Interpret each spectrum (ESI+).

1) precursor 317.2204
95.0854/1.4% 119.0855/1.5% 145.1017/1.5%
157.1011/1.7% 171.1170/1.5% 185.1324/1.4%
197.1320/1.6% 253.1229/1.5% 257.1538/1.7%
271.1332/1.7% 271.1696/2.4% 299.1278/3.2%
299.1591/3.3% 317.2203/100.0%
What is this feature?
Ion formula C17H30N2NaO2+; adduct and structure open. Another ion of the same compound would help confirm this. Estimated probability 0.95. Observed at 407 s.

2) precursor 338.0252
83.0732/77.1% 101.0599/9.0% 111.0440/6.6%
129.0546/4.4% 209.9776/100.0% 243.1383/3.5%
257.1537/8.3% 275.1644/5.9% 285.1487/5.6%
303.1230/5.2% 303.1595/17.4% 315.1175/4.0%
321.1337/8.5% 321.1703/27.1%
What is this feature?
Fragments with one fitting formula: 111.0440 C6H7O2+, 101.0599 C5H9O2+. Candidate ion formulas, none certain: C15H13ClNO4S+ (score 0.19, explains 50%). Observed at 405 s.

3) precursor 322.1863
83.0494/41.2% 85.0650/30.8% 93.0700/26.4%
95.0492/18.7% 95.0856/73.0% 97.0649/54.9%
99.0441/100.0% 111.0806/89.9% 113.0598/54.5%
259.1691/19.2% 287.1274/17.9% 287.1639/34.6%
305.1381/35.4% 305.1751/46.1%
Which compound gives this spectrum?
Ion formula probably C14H28NO7+. Estimated probability 0.75. Observed at 444 s.

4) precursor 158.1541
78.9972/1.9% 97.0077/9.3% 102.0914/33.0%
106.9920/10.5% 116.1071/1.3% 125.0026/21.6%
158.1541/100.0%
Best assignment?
Neutral losses: C4H8 to 102.0914. Ion C9H20NO+, likely [M+H]+ of C9H19NO; structure open. Observed at 488 s.

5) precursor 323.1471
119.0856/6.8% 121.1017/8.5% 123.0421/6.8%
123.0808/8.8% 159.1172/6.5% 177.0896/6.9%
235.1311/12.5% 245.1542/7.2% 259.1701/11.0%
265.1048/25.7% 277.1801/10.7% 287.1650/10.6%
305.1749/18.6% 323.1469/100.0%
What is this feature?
Neutral losses: C6H10O4 to 177.0896. Ion formula probably C15H24NaO6+. Estimated probability 0.64. Observed at 481 s.

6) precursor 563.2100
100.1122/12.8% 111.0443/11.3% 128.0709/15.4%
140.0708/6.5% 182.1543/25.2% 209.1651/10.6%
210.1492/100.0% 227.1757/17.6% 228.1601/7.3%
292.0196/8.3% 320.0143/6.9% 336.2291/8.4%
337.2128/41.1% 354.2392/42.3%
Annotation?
Fragments with one fitting formula: 140.0708 C7H10NO2+, 128.0709 C6H10NO2+, 111.0443 C6H7O2+, 100.1122 C6H14N+. Observed at 414 s.

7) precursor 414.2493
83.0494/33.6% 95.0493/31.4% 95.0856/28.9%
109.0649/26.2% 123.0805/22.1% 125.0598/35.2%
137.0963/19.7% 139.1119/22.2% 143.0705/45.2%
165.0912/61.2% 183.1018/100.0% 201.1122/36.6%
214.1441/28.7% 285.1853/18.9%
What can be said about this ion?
Ion C21H36NO7+, likely [M+H]+ of C21H35NO7; structure open. Estimated probability 0.90. Observed at 417 s.

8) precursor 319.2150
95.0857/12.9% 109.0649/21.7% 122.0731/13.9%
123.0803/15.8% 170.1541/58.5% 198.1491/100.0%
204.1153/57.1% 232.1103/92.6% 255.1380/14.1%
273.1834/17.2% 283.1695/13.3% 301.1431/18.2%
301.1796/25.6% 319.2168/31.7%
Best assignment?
Fragments with one fitting formula: 170.1541 C10H20NO+, 109.0649 C7H9O+, 95.0857 C7H11+. Observed at 486 s.

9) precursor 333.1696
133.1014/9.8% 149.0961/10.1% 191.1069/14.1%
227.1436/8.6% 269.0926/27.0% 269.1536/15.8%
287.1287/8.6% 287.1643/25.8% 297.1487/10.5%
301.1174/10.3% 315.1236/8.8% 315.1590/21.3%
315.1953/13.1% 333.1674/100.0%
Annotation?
Neutral losses: H2O to 315.1590, 2 H2O to 297.1487, CH2O2 to 287.1643, CH2O2 + H2O to 269.1536. Fragments with one fitting formula: 149.0961 C10H13O+, 133.1014 C10H13+. Observed at 473 s.

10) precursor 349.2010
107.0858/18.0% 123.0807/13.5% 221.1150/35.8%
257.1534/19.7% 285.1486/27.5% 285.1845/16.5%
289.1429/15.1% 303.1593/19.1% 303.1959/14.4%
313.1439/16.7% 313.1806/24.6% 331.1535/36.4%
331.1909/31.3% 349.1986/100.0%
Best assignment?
Neutral losses: H2O to 331.1909, 2 H2O to 313.1806, C2H6O to 303.1593, CH2O2 + H2O to 285.1845. Fragments with one fitting formula: 107.0858 C8H11+. Observed at 439 s.

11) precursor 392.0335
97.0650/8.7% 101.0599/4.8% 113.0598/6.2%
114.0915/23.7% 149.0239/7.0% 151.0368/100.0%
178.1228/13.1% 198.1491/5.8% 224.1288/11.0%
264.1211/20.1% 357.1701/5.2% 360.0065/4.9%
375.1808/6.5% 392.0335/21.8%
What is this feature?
Fragments with one fitting formula: 114.0915 C6H12NO+, 113.0598 C6H9O2+, 97.0650 C6H9O+. Observed at 404 s.

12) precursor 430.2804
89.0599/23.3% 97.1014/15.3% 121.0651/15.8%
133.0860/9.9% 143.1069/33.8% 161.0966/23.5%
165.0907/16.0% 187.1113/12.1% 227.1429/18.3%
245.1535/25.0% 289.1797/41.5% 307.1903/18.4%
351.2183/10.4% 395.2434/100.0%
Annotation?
Neutral losses: H2O + NH3 to 395.2434. Ion C22H40NO7+, likely [M+NH4]+ of C22H36O7; structure open. Estimated probability 0.89. Observed at 487 s.

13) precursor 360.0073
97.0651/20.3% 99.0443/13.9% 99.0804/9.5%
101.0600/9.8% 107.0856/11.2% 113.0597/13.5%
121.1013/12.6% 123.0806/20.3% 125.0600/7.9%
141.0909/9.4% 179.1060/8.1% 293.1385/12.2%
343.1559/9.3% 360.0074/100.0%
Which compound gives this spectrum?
Fragments with one fitting formula: 141.0909 C8H13O2+, 121.1013 C9H13+, 113.0597 C6H9O2+, 107.0856 C8H11+, 101.0600 C5H9O2+, 99.0804 C6H11O+, 99.0443 C5H7O2+, 97.0651 C6H9O+. Observed at 450 s.

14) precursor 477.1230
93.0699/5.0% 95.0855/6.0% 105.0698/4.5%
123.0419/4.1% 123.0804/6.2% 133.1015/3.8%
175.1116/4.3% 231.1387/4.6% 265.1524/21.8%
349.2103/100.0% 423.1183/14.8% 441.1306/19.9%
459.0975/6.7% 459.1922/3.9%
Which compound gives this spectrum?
Fragments with one fitting formula: 95.0855 C7H11+. Observed at 424 s.

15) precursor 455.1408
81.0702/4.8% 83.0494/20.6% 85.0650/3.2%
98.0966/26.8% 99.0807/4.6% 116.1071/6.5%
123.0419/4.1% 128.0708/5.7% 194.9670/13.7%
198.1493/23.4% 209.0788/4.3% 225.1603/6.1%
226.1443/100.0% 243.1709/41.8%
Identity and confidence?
Fragments with one fitting formula: 128.0708 C6H10NO2+, 116.1071 C6H14NO+, 98.0966 C6H12N+, 83.0494 C5H7O+. Observed at 424 s.

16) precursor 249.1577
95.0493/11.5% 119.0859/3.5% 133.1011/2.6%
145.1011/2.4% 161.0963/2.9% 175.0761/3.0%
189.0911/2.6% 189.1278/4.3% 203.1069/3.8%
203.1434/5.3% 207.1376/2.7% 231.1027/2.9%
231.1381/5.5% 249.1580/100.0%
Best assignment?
Ion C12H22N2NaO2+, likely [M+Na]+ of C12H22N2O2; structure open. Another ion of the same compound would help confirm this. Estimated probability 0.77. Observed at 460 s.

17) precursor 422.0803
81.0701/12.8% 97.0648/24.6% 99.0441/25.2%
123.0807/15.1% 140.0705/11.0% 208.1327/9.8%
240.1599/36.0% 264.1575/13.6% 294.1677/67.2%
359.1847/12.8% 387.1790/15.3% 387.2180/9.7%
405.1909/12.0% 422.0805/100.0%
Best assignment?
Fragments with one fitting formula: 140.0705 C7H10NO2+, 99.0441 C5H7O2+, 97.0648 C6H9O+, 81.0701 C6H9+. Observed at 483 s.

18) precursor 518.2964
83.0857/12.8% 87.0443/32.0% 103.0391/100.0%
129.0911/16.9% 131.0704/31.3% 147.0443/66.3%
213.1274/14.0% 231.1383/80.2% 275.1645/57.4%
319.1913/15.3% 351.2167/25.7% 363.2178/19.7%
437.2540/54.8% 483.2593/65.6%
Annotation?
Neutral losses: H2O + NH3 to 483.2593. Ion C25H44NO10+, likely [M+NH4]+ of C25H40O10; structure open. Estimated probability 0.89. Observed at 475 s.

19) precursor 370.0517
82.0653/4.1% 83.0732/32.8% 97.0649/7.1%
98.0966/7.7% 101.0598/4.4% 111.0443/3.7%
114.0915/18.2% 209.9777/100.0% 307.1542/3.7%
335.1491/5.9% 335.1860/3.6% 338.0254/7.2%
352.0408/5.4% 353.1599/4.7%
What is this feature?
Likely metal adduct ion. Estimated probability 0.50. Observed at 405 s.

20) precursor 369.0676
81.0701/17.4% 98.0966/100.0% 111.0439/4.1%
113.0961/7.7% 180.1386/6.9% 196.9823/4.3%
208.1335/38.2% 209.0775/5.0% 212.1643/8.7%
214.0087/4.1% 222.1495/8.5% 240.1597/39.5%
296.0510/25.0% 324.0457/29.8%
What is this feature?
Neutral losses: CH3NO to 324.0457. Fragments with one fitting formula: 113.0961 C7H13O+, 98.0966 C6H12N+, 81.0701 C6H9+. Observed at 405 s.

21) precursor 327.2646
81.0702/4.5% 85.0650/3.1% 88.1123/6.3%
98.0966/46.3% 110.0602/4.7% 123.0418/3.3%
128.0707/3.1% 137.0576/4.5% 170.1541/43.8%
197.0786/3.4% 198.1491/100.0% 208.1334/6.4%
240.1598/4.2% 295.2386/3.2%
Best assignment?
Ion C18H35N2O3+, likely [M+H]+ of C18H34N2O3; structure open. Estimated probability 0.89. Observed at 444 s.

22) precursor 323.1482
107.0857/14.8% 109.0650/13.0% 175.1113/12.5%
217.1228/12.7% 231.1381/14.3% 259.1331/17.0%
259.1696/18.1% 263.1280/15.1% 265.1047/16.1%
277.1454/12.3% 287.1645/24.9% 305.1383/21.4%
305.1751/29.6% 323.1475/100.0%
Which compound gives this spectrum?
Neutral losses: H2O to 305.1383, C2H4O2 to 263.1280, CH2O2 + H2O to 259.1331. Ion C17H23O6+, likely [M+H]+ of C17H22O6; structure open. Estimated probability 0.77. Observed at 418 s.

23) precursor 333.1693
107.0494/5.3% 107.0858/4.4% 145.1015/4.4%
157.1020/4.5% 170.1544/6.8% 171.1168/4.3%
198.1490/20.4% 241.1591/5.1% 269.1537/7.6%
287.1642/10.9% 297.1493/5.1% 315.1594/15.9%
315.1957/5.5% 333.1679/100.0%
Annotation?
Neutral losses: H2O to 315.1594, 2 H2O to 297.1493, CH2O2 to 287.1642, CH2O2 + H2O to 269.1537. Fragments with one fitting formula: 171.1168 C13H15+, 170.1544 C10H20NO+, 145.1015 C11H13+, 107.0858 C8H11+, 107.0494 C7H7O+. Observed at 443 s.

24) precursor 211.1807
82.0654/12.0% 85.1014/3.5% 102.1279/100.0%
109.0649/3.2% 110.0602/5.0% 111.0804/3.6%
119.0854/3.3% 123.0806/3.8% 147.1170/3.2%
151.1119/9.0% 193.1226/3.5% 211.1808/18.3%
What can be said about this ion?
Ion C12H23N2O+, likely [M+H]+ of C12H22N2O; structure open. Estimated probability 0.87. Observed at 454 s.
Possible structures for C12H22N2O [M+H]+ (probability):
- CCCCCCNC(=O)CCCCC#N (in silico), p=20%
- not listed, p=80%

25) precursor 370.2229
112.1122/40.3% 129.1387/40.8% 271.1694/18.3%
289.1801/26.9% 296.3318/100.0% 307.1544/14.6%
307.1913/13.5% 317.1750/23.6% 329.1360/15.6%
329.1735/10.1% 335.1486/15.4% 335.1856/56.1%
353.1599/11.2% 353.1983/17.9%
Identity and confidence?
Neutral losses: H2O + NH3 to 335.1856. Ion formula C19H32NO6+; adduct and structure open. Observed at 448 s.

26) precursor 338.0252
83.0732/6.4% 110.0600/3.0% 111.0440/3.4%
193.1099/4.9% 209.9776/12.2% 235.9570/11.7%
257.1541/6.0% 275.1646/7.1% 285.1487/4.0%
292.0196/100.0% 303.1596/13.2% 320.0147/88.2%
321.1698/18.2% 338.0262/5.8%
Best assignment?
Neutral losses: H2O to 320.0147, CH2O2 to 292.0196. Candidate ion formulas, none certain: C15H13ClNO4S+ (score 0.56, explains 59%). The first would be C15H12ClNO4S as [M+H]+. Observed at 450 s.

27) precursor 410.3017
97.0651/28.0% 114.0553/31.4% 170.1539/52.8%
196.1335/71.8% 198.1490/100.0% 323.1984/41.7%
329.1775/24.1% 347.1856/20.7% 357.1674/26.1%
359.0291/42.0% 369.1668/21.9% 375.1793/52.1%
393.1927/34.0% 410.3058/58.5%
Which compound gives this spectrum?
Fragments with one fitting formula: 170.1539 C10H20NO+, 114.0553 C5H8NO2+, 97.0651 C6H9O+. Candidate ion formulas, none certain: C22H40N3O4+ (score 0.11, explains 51%). Observed at 446 s.

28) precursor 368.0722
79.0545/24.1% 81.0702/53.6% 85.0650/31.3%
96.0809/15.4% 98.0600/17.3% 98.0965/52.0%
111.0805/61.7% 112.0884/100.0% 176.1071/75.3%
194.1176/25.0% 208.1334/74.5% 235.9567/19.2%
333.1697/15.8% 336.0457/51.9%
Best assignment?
Neutral losses: CH4O to 336.0457. Fragments with one fitting formula: 111.0805 C7H11O+, 98.0965 C6H12N+, 98.0600 C5H8NO+, 96.0809 C6H10N+, 85.0650 C5H9O+, 81.0702 C6H9+, 79.0545 C6H7+. Observed at 483 s.

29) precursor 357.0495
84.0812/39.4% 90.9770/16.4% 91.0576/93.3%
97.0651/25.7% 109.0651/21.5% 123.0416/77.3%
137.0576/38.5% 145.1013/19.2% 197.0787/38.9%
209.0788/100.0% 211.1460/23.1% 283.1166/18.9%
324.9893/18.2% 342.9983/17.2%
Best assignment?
Fragments with one fitting formula: 145.1013 C11H13+, 109.0651 C7H9O+, 97.0651 C6H9O+, 84.0812 C5H10N+. Possible markers: 84.0812 (lysine or pipecolate immonium). Observed at 478 s.

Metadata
Source given for the study: environmental samples
Mass spectrometer: Q Exactive
Extract: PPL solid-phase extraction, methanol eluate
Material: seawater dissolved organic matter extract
Setting: dark incubation experiment
Data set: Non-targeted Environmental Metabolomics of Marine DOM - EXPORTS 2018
